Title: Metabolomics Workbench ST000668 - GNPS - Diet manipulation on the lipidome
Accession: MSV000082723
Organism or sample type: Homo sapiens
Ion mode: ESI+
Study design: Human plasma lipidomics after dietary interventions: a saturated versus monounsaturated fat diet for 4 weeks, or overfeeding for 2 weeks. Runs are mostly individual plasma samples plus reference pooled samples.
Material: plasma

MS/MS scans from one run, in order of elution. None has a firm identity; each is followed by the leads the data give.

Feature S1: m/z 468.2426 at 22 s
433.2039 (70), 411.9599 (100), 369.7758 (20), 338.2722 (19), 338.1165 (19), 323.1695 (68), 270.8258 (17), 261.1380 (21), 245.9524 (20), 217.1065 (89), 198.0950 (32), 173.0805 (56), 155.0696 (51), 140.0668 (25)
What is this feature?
The ion is C20H38NO11+. This scan alone may not settle the call.

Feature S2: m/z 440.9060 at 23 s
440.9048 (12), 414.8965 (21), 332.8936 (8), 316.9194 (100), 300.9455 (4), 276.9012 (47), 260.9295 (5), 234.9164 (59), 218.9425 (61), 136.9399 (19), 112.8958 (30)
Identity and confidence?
Reads as inorganic or metal-containing ion.

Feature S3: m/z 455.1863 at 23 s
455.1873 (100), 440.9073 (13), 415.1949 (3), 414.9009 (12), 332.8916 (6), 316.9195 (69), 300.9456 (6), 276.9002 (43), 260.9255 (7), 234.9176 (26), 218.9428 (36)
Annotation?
Tentative composition C20H32NaO10+. This ion alone may not settle the call. Much of the strong signal is not assigned to this ion.

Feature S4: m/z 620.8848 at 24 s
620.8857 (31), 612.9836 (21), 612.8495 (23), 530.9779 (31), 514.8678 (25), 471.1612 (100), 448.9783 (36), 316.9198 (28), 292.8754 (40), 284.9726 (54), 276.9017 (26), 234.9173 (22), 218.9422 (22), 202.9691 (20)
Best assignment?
Reads as inorganic or metal-containing ion.

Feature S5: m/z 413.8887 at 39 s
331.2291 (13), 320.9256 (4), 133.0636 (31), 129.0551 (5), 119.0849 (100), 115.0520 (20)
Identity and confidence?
Low-mass fragments fit 129.0551 C6H9O3+, 119.0849 C9H11+.

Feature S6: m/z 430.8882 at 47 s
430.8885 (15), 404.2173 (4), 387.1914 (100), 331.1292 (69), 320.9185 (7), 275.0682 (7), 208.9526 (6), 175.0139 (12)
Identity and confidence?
Reads as inorganic or metal-containing ion. This scan alone may not settle the call.

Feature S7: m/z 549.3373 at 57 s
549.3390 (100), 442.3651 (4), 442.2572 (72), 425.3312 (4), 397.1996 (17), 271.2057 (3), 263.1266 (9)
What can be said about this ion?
Tentative composition C26H54KO9+. This ion alone may not settle the call.

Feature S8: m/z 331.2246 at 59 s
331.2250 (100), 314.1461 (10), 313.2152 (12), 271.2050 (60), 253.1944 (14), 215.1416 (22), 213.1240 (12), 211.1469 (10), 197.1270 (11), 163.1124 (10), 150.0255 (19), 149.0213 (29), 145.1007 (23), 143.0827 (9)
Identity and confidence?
Tentative composition C21H31O3+.
Ranked candidates for C21H30O3 [M+H]+: 15-Oxo-kaur-16-en-19-oic acid methyl ester, C=C1C(=O)C23CCC4C(C)(C(=O)OC)CCCC4(C)C2CCC1C3, p=0.06; Dehydroepiandrosterone acetate, CC(=O)OC1CCC2(C)C(=CCC3C4CCC(=O)C4(C)CCC32)C1, p=0.06; CC(=O)OC1CCC2(C)C(CCC3C4=CCC(=O)C4(C)CCC32)C1, p=0.03; not listed, p=0.85
Peaks: m/z 145.1007 C11H13+ (C10H18O3 lost); m/z 163.1124 C11H15O+ (C10H16O2 lost); m/z 211.1469 C16H19+ (C5H12O3 lost); m/z 215.1416 C15H19O+ (C6H12O2 lost); m/z 253.1944 C19H25+ (C2H6O3 lost); m/z 271.2050 C19H27O+ (C2H4O2 lost); m/z 313.2152 C21H29O2+ (H2O lost); m/z 331.2250 C21H31O3+ (precursor)

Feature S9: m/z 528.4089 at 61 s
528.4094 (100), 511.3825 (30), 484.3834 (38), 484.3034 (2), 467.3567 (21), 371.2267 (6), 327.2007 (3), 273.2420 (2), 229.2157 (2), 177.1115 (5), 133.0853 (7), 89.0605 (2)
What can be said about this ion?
Ion C26H58NO9+, likely [M+NH4]+ of C26H54O9; structure open.
Ranked candidates for C26H54O9 [M+NH4]+: CCCCCCCCCCOCCOCCOCCOCCOCCOCCOCCOCCO, p=0.46; CC(C)CCCCCCCOCCOCCOCCOCCOCCOCCOCCOCCO, p=0.03; not listed, p=0.51
Peaks: m/z 89.0605 C4H9O2+; m/z 133.0853 C6H13O3+; m/z 177.1115 C8H17O4+; m/z 229.2157 C14H29O2+; m/z 273.2420 C16H33O3+; m/z 327.2007 C14H31O8+; m/z 371.2267 C16H35O9+ (C10H23N lost); m/z 467.3567 C24H51O8+ (C2H7NO lost); m/z 511.3825 C26H55O9+ (NH3 lost); m/z 528.4094 C26H58NO9+ (precursor)

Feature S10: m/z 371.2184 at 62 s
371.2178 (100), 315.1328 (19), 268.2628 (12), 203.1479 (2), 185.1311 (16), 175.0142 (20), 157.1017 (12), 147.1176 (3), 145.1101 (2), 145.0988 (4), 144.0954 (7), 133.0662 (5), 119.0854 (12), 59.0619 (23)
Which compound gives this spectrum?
Low-mass fragments fit 157.1017 C12H13+, 147.1176 C11H15+, 119.0854 C9H11+.

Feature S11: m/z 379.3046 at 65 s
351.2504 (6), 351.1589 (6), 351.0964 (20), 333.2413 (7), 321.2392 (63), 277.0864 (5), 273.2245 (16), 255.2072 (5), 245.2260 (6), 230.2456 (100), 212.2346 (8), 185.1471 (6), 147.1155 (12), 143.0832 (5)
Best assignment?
Tentative composition C20H43O6+. This ion alone may not settle the call.

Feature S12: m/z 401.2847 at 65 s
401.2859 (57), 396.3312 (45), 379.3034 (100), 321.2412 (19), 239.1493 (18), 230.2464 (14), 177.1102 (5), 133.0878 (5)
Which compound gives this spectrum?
Tentative composition C20H42NaO6+. This ion alone may not settle the call. Much of the strong signal is not assigned to this ion.

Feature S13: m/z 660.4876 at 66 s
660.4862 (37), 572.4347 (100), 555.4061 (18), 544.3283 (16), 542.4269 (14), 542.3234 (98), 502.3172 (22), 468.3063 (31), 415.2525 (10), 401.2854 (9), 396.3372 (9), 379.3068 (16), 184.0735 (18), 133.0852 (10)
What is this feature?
Tentative composition C32H70NO12+. The call may need more than this one scan.

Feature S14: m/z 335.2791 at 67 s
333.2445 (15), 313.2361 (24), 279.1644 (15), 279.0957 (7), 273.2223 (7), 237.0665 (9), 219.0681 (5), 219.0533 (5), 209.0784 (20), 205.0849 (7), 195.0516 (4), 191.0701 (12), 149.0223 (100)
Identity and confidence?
Tentative composition C18H39O5+. This ion alone may not settle the call.

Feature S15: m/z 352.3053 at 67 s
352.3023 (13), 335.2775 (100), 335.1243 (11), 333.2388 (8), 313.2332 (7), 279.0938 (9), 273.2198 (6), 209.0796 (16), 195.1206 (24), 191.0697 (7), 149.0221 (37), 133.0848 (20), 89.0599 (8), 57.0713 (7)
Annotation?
Ion C18H42NO5+, likely [M+NH4]+ of C18H38O5; structure open. Likely class: Organooxygen compounds.
Ranked candidates for C18H38O5 [M+NH4]+: 2-[2-[2-(2-decoxyethoxy)ethoxy]ethoxy]ethanol, CCCCCCCCCCOCCOCCOCCOCCO, p=0.39; 2-[2-[2-[2-(2-methylnonoxy)ethoxy]ethoxy]ethoxy]ethanol, CCCCCCCC(C)COCCOCCOCCOCCO, p=0.04; 2-[2-[2-(2-decan-4-yloxyethoxy)ethoxy]ethoxy]ethanol, CCCCCCC(CCC)OCCOCCOCCOCCO, p=0.04; 2-[2-[2-[2-(3-methylnonoxy)ethoxy]ethoxy]ethoxy]ethanol, CCCCCCC(C)CCOCCOCCOCCOCCO, p=0.03; not listed, p=0.50
Peaks: m/z 335.2775 C18H39O5+ (NH3 lost); m/z 352.3023 C18H42NO5+ (precursor)

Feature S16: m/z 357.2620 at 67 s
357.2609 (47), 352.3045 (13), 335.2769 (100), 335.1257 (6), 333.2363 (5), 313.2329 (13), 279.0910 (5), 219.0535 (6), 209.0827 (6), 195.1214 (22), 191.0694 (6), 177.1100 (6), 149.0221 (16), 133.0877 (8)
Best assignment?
Tentative composition C18H38NaO5+. This ion alone may not settle the call. Much of the strong signal is not assigned to this ion.

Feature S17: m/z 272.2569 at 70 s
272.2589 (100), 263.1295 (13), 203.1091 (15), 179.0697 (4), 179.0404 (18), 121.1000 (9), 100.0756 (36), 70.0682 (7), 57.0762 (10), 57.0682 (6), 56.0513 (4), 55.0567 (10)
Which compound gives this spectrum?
The ion is C16H34NO2+. May be an in-source fragment.

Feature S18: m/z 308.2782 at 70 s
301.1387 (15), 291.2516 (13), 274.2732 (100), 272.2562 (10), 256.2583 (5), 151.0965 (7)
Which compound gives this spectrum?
Tentative composition C16H38NO4+. The call may need more than this one scan.

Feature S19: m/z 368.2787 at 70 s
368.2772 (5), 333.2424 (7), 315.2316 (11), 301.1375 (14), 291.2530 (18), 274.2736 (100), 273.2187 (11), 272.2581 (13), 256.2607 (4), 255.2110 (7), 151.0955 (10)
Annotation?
The ion is C21H38NO4+.

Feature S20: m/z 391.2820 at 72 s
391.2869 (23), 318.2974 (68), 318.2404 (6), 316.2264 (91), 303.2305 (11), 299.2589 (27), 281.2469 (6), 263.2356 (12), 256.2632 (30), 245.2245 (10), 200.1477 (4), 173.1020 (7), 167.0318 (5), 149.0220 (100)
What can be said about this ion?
Tentatively Dioctyl Phthalate, CCCCCCCCOC(=O)c1ccccc1C(=O)OCCCCCCCC or a related isomer (C24H38O4, [M+H]+).

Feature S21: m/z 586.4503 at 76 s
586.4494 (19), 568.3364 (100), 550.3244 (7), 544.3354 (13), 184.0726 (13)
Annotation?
Ion C29H64NO10+, likely [M+NH4]+ of C29H60O10; structure open. Much of the strong signal is not assigned to this ion.

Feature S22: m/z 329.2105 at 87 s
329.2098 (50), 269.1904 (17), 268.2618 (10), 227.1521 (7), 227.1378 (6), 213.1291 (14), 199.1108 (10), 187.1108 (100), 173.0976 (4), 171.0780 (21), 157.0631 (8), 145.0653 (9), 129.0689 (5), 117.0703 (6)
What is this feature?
Losses from the precursor: C2H4O2 to 269.1904. Low-mass fragments fit 117.0703 C9H9+.

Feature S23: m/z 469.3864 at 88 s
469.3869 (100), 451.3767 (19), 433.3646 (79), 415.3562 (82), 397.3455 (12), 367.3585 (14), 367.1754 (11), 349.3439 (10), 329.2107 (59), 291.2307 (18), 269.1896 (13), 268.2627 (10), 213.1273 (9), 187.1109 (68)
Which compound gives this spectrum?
Tentative composition C28H53O5+.
Peaks: m/z 187.1109 C13H15O+; m/z 213.1273 C15H17O+; m/z 349.3439 C24H45O+ (C4H8O4 lost); m/z 367.3585 C24H47O2+ (C4H6O3 lost); m/z 397.3455 C28H45O+ (H8O4 lost); m/z 415.3562 C28H47O2+ (3 H2O lost); m/z 433.3646 C28H49O3+ (2 H2O lost); m/z 451.3767 C28H51O4+ (H2O lost); m/z 469.3869 C28H53O5+ (precursor)

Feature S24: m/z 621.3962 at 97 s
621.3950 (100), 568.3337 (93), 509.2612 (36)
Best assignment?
The ion is C30H62KO10+. This ion alone may not settle the call.

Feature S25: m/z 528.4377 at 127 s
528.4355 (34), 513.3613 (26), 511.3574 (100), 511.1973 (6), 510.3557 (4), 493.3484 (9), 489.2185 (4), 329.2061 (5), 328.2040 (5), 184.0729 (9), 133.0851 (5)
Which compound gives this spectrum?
Tentative composition C27H60NO8+. What was isolated is the M+2 isotope of that ion.

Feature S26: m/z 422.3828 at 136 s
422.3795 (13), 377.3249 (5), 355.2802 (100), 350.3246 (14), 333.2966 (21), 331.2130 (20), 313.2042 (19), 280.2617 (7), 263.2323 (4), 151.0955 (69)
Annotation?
Tentative composition C23H52NO5+. This scan alone may not settle the call. Much of the strong signal is not assigned to this ion.

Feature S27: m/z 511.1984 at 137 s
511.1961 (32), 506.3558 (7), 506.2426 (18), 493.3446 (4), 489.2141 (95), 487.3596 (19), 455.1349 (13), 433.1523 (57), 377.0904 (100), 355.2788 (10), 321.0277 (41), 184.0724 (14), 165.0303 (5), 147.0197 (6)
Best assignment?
Ion C23H38NaO7P2+, likely [M+Na]+ of C23H38O7P2; structure open. This ion alone may not settle the call.
Peaks: m/z 184.0724 C9H12O4+•; m/z 455.1349 C19H30NaO7P2+ (C4H8 lost); m/z 511.1961 C23H38NaO7P2+ (precursor)

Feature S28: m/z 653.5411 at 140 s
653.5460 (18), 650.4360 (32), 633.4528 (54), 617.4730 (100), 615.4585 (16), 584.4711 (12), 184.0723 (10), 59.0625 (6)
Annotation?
Tentative composition C38H73N2O6+. This ion alone may not settle the call. Much of the strong signal is not assigned to this ion.

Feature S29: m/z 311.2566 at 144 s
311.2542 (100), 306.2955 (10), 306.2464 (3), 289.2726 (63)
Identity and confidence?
The ion is C17H36NaO3+. This ion alone may not settle the call.
